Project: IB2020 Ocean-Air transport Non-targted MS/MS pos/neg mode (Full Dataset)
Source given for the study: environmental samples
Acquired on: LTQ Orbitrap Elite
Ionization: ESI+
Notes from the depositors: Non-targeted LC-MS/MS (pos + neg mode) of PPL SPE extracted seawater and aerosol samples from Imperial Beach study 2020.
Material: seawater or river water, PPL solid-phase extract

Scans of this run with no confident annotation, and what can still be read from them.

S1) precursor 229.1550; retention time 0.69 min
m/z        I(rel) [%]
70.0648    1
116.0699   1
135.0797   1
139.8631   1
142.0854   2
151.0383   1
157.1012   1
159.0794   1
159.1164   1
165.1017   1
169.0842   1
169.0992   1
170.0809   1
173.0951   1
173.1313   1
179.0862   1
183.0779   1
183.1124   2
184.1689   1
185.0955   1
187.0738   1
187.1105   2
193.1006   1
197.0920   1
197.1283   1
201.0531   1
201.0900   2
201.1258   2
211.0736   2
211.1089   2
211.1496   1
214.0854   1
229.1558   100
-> Precursor loses CH4O to 197.1283, C2H6O to 183.1124, C3H9N to 170.0809. Small ions: 173.1313 C13H17+, 159.1164 C12H15+, 142.0854 C7H12NO2+, 135.0797 C9H11O+, 116.0699 C5H10NO2+, 70.0648 C4H8N+. Possible markers: 70.0648 (proline immonium).

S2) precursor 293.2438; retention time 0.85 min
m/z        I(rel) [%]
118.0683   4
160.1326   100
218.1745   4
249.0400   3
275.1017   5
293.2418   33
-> Likely Edetol, CC(O)CN(CCN(CC(C)O)CC(C)O)CC(C)O (C14H32N2O4, [M+H]+). Class: Organonitrogen compounds. This scan alone may not settle the call.
Structure candidates for C14H32N2O4 [M+H]+, most likely first: 0.88 Edetol, CC(O)CN(CCN(CC(C)O)CC(C)O)CC(C)O; 0.12 other
Annotated peaks: 160.1326 C8H18NO2+ (*CCN(CC(C)O)CC(C)O); 293.2418 precursor

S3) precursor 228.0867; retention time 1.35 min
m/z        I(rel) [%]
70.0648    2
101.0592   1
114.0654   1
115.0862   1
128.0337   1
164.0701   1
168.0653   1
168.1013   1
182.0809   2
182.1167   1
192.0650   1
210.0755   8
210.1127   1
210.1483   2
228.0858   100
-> C10H14NO5+; most likely C10H13NO5 as [M+H]+. No structure assigned.
Annotated peaks: 70.0648 C4H8N+ (loss of C6H6O5); 101.0592 C5H9O2+ (loss of C5H5NO3); 128.0337 C5H6NO3+ (loss of C5H8O2); 164.0701 C9H10NO2+ (loss of CH2O2 + H2O); 168.0653 C8H10NO3+ (loss of C2H4O2); 182.0809 C9H12NO3+ (loss of CH2O2); 192.0650 C10H10NO3+ (loss of 2 H2O); 210.0755 C10H12NO4+ (loss of H2O); 228.0858 precursor
